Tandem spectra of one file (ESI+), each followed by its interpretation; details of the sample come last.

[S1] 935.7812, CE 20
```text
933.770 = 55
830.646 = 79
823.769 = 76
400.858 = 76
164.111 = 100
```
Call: Best ion formula, uncertain: C59H103N2O6+. This ion alone may not settle the call. It comes off at 7.7 min.

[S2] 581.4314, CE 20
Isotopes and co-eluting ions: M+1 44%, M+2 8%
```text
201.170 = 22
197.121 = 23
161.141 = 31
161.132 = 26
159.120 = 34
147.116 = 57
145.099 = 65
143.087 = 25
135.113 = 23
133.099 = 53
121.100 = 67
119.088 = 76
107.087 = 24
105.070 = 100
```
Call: Best ion formula, uncertain: C41H57O2+. A better scan would help confirm this. Some main peaks are unassigned, so the spectrum may be mixed. It comes off at 7.6 min.

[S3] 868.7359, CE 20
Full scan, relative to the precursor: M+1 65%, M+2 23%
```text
868.734 = 29 <C55H98NO6+ precursor>
852.711 = 14 <C54H94NO6+ (loss of CH4)>
851.717 = 13 <C55H95O6+ (loss of NH3)>
851.674 = 11
597.479 = 16 <C38H63NO4+•>
596.460 = 25
595.468 = 50 <C39H63O4+>
593.277 = 12
575.501 = 18 <C37H67O4+>
574.503 = 25 <C33H68NO6+>
574.479 = 38
573.492 = 100 <C37H65O4+>
571.484 = 22
261.223 = 19
```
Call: Ion formula C55H98NO6+; adduct and structure open. A better scan would help confirm this. Confidence 0.96. It comes off at 7.6 min.

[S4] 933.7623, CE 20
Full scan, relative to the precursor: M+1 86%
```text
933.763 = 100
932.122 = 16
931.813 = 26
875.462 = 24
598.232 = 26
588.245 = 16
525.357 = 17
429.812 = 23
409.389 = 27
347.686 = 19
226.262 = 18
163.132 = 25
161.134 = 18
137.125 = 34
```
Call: Ion formula C59H101N2O6+; adduct and structure open. This ion alone may not settle the call. It comes off at 7.5 min.

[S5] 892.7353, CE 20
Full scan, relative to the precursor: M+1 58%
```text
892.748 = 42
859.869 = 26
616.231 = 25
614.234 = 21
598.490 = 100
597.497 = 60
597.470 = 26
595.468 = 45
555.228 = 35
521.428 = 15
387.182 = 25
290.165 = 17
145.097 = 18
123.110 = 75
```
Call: Ion formula C57H98NO6+; adduct and structure open. A better scan would help confirm this. It comes off at 7.5 min.

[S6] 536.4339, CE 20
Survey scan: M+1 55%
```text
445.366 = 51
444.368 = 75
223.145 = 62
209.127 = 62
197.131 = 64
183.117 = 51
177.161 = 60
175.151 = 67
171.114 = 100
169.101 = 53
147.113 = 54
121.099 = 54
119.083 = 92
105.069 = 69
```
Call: Small ions: 169.101 C13H13+, 105.069 C8H9+. It comes off at 7.8 min.

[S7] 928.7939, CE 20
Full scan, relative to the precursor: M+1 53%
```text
486.390 = 36
485.409 = 14
485.380 = 83
467.360 = 16 <C27H49NO5+•>
410.387 = 47
409.384 = 100 <C30H49+>
271.224 = 17
231.212 = 10 <C17H27+>
205.190 = 18
193.202 = 10
191.178 = 18 <C14H23+>
189.159 = 13
163.152 = 14
137.133 = 20 <C10H17+>
```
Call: C58H106NO7+; most likely C58H102O7 as [M+NH4]+. No structure assigned. Confidence 0.75. It comes off at 7.5 min.
Possible structures for C58H102O7 [M+NH4]+ (probability): 21% CCCCCCCCCCCCCCCCCCCCCCCC(=O)OCC1OC(OC2CCC3(C)C(=CCC4C3CCC3(C)C(C(C)C=CC(C)C(C)C)CCC43)C2)C(O)C(O)C1O; 14% CCCCCCCCCCCCCCCCCCCCCCC(=O)OCC1OC(OC2CCC3(C)C(=CCC4C3CCC3(C)C(C(C)C=CC(CC)C(C)C)CCC43)C2)C(O)C(O)C1O; 9% CCCCCCCCCCC=CCCCCCCCCCCCC(=O)OCC1OC(OC2CCC3(C)C(=CCC4C3CCC3(C)C(C(C)CCC(C)C(C)C)CCC43)C2)C(O)C(O)C1O; 56% something else

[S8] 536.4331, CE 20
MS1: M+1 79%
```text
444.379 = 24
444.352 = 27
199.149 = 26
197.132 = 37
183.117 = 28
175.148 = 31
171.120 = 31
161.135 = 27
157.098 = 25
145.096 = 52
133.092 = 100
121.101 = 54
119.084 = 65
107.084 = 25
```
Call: Small ions: 145.096 C6H13N2O2+, 121.101 C9H13+. It comes off at 7.7 min.

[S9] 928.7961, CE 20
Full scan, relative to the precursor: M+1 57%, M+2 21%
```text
486.397 = 17 <C31H52NO3+>
486.362 = 10
485.402 = 26
485.379 = 92 <C35H49O+>
410.381 = 28 <C29H48N+>
409.387 = 100
409.363 = 47
272.233 = 7
259.243 = 19 <C19H31+>
203.182 = 9
149.137 = 8
137.132 = 11 <C10H17+>
125.134 = 12
109.100 = 20
```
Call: Best ion formula, uncertain: C58H106NO7+. A better scan would help confirm this. Confidence 0.73. It comes off at 7.5 min.

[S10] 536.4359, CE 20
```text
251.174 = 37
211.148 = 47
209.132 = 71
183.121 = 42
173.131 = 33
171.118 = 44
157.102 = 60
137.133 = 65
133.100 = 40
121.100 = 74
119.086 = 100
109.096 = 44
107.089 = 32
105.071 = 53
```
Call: Small ions: 171.118 C13H15+, 137.133 C10H17+, 119.086 C9H11+. It comes off at 7.7 min.

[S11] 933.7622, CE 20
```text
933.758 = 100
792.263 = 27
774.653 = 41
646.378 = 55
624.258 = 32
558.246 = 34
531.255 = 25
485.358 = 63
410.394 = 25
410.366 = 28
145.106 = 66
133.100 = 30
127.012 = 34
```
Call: Ion formula C59H101N2O6+; adduct and structure open. This ion alone may not settle the call. It comes off at 7.5 min.

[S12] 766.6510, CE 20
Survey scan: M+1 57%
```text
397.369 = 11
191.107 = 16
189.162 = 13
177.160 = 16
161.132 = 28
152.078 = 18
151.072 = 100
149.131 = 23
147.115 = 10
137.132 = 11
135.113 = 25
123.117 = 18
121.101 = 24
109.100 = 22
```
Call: Small ions: 123.117 C9H15+, 121.101 C9H13+. It comes off at 7.8 min.

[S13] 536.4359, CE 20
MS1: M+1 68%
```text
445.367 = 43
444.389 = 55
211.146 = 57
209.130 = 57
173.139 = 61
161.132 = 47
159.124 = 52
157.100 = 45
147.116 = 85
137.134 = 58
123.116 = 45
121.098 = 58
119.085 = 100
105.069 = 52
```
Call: Small ions: 173.139 C7H17N4O+, 161.132 C12H17+, 159.124 C6H15N4O+, 137.134 C10H17+, 119.085 C9H11+. It comes off at 7.7 min.

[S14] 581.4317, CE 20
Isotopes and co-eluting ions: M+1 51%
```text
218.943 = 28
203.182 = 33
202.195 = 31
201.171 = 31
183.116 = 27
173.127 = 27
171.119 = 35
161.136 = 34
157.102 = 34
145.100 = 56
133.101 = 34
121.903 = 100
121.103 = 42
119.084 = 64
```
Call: Best ion formula, uncertain: C41H57O2+. A better scan would help confirm this. Some main peaks are unassigned, so the spectrum may be mixed. It comes off at 7.6 min.

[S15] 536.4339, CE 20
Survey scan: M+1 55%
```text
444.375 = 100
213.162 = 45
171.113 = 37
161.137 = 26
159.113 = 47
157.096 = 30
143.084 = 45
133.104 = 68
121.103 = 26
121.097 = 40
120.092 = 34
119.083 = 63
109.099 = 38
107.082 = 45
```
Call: Unassigned. It comes off at 7.8 min.

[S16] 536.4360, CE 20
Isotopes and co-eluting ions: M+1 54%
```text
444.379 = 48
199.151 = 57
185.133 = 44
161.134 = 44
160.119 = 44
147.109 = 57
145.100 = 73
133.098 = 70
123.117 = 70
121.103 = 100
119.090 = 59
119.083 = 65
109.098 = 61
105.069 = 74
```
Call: Small ions: 123.117 C9H15+. It comes off at 7.4 min.

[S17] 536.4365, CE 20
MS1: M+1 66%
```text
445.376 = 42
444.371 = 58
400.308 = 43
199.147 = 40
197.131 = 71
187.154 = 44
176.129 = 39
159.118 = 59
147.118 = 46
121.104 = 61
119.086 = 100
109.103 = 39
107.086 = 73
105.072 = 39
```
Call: Precursor loses C3H9NO2 to 445.376. Small ions: 147.118 C11H15+, 119.086 C9H11+, 107.086 C8H11+. It comes off at 7.7 min.

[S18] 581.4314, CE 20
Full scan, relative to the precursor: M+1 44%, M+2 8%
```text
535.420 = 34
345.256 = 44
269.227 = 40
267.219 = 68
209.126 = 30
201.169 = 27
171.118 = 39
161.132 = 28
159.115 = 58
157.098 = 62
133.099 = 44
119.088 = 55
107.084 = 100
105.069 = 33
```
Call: Best ion formula, uncertain: C41H57O2+. A better scan would help confirm this. Some main peaks are unassigned, so the spectrum may be mixed. It comes off at 7.6 min.

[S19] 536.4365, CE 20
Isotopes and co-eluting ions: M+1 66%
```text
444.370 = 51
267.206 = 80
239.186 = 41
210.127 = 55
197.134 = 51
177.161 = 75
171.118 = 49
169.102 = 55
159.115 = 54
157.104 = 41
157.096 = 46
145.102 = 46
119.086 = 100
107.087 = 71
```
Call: Small ions: 169.102 C13H13+, 145.102 C11H13+, 119.086 C9H11+. It comes off at 7.7 min.

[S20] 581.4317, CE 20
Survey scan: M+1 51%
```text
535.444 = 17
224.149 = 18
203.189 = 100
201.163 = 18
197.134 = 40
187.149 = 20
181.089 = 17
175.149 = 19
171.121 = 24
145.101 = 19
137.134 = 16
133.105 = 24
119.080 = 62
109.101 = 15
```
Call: Best ion formula, uncertain: C41H57O2+. A better scan would help confirm this. Some main peaks are unassigned, so the spectrum may be mixed. It comes off at 7.6 min.

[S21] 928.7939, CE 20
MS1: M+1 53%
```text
486.393 = 10 <C31H52NO3+>
486.362 = 11
485.382 = 100 <C28H53O6+>
467.362 = 9
432.339 = 7
410.389 = 19
409.384 = 79 <C30H49+>
313.294 = 6
285.256 = 12 <C21H33+>
259.236 = 18
217.191 = 13
191.179 = 8 <C14H23+>
149.131 = 10 <C11H17+>
137.131 = 12 <C10H17+>
```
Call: C58H106NO7+; most likely C58H102O7 as [M+NH4]+. No structure assigned. Confidence 0.75. It comes off at 7.5 min.
Possible structures for C58H102O7 [M+NH4]+ (probability): 19% CCCCCCCCCCCCCCCCCCCCCCCC(=O)OCC1OC(OC2CCC3(C)C(=CCC4C3CCC3(C)C(C(C)C=CC(C)C(C)C)CCC43)C2)C(O)C(O)C1O; 6% CCCCCCCCCCCCCCCCCCCCCCC(=O)OCC1OC(OC2CCC3(C)C(=CCC4C3CCC3(C)C(C(C)C=CC(CC)C(C)C)CCC43)C2)C(O)C(O)C1O; 6% CCCCCCCCCCC=CCCCCCCCCCCCC(=O)OCC1OC(OC2CCC3(C)C(=CCC4C3CCC3(C)C(C(C)CCC(C)C(C)C)CCC43)C2)C(O)C(O)C1O; 69% something else

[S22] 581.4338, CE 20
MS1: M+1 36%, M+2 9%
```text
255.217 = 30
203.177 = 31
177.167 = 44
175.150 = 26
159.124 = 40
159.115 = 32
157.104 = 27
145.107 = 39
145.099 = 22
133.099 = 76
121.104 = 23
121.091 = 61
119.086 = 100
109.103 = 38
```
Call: Best ion formula, uncertain: C41H57O2+. A better scan would help confirm this. Some main peaks are unassigned, so the spectrum may be mixed. It comes off at 7.6 min.

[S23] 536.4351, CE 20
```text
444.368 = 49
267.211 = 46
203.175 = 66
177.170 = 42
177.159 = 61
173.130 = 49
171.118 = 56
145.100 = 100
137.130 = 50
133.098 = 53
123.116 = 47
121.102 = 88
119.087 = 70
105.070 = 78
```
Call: Small ions: 171.118 C13H15+, 121.102 C9H13+, 105.070 C8H9+. It comes off at 7.5 min.

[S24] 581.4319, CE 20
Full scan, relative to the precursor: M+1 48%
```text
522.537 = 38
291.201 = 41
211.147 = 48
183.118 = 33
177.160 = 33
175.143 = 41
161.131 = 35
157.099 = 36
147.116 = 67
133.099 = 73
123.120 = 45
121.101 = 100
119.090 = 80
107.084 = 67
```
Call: Best ion formula, uncertain: C41H57O2+. A better scan would help confirm this. Some main peaks are unassigned, so the spectrum may be mixed. It comes off at 7.6 min.

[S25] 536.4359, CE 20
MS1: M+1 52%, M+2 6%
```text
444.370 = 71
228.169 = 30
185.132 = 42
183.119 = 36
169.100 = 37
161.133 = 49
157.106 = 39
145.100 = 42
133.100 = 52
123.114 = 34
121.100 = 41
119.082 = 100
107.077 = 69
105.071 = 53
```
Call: Small ions: 161.133 C12H17+, 105.071 C8H9+. It comes off at 7.8 min.

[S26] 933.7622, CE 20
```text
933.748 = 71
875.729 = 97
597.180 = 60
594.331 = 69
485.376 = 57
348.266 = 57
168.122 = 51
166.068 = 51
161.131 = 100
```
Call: Best ion formula, uncertain: C59H101N2O6+. This ion alone may not settle the call. It comes off at 7.4 min.

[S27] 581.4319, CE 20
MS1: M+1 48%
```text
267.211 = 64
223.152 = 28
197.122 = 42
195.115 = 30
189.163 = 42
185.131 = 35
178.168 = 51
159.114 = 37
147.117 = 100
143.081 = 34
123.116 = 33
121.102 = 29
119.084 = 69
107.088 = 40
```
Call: Best ion formula, uncertain: C41H57O2+. A better scan would help confirm this. Some main peaks are unassigned, so the spectrum may be mixed. It comes off at 7.6 min.

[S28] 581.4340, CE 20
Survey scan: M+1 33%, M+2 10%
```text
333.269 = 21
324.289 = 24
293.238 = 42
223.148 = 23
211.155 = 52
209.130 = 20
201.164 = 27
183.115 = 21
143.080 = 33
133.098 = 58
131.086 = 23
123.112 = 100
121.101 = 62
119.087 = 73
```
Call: Best ion formula, uncertain: C41H57O2+. A better scan would help confirm this. Some main peaks are unassigned, so the spectrum may be mixed. It comes off at 7.7 min.

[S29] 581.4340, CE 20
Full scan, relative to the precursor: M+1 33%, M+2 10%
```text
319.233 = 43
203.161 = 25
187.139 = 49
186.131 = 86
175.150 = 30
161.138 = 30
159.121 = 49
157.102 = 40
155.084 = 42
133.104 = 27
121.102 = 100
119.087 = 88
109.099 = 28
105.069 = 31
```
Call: Best ion formula, uncertain: C41H57O2+. Some main peaks are unassigned, so the spectrum may be mixed. It comes off at 7.7 min.

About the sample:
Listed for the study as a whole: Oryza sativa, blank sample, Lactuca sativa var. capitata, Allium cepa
Instrument: Waters Xevo G2 Q-Tof
Sample metadata: organism: Cichorium intybus; tissue: leaf, stem; cultivar: Trevino; growth med: soil (promix and vermiculite)
Study: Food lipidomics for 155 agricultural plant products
